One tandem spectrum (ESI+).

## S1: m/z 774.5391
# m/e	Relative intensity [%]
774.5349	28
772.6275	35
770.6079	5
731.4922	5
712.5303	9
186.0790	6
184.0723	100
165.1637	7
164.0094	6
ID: Ion formula probably C45H77NO7P+. Likely class: Glycerophospholipids. A better scan would help confirm this. Estimated probability 0.83. Retention time: 11.9 min.
Annotated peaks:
  164.0094 C4H7NO4P+
  165.1637 C12H21+
  774.5349 C45H77NO7P+ precursor

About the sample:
Organism or sample type: Homo sapiens
Mass spectrometer: maXis
Method: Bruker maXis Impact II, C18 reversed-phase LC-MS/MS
Material: sputum
Extract: ethyl acetate and methanol
Clinical group: cystic fibrosis
Title: Longitudinal CF Sputum Samples
MassIVE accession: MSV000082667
